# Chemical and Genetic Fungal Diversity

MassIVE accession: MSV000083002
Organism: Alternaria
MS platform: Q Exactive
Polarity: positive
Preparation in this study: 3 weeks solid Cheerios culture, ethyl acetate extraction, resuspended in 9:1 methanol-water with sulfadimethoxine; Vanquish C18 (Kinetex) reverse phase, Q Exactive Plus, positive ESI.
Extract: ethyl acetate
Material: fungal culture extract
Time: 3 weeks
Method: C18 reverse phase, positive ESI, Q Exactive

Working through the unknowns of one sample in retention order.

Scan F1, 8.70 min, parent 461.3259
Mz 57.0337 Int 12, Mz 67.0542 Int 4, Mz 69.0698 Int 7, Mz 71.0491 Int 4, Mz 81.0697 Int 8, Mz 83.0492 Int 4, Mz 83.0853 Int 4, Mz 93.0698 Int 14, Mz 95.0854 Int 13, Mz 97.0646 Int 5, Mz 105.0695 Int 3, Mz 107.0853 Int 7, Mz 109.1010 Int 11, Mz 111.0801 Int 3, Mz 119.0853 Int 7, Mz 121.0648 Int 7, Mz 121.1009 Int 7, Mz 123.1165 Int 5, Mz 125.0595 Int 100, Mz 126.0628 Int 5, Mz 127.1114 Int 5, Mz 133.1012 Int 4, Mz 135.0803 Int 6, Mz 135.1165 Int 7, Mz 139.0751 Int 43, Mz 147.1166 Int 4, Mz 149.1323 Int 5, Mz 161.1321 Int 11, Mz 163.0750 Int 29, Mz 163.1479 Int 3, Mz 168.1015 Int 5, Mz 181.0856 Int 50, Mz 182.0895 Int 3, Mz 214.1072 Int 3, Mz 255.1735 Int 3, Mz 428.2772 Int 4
Ion formula probably C28H45O5+. This ion alone may not settle the call. Confidence 0.64.

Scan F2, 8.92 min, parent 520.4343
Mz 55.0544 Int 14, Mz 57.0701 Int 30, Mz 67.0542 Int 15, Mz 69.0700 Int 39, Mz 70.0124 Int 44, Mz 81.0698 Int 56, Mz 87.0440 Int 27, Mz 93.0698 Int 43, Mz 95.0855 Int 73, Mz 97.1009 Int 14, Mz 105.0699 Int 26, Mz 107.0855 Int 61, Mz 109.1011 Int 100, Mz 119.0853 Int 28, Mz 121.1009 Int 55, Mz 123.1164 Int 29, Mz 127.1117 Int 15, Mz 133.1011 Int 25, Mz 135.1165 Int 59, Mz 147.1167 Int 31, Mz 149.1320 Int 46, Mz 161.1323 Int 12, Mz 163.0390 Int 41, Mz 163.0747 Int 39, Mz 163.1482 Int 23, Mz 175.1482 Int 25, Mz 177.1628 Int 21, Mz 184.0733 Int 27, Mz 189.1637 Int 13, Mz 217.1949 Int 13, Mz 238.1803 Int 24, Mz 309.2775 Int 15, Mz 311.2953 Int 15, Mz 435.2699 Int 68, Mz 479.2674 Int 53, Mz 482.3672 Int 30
Ion formula probably C32H58NO4+. Class: Prenol lipids. Confidence 0.83.

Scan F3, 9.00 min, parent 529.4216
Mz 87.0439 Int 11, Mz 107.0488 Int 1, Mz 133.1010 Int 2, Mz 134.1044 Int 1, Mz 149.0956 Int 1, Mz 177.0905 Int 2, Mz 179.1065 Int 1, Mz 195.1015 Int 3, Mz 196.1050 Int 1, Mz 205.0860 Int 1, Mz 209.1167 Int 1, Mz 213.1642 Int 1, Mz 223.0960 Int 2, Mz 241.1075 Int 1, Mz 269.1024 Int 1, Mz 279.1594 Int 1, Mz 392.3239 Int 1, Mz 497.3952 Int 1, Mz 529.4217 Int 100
Formula candidates: C29H57N2O6+ 0.13. Mass differences fit CH4O to 497.3952. Fragments with one fitting formula: 149.0956 C10H13O+, 133.1010 C10H13+, 107.0488 C7H7O+, 87.0439 C4H7O2+.
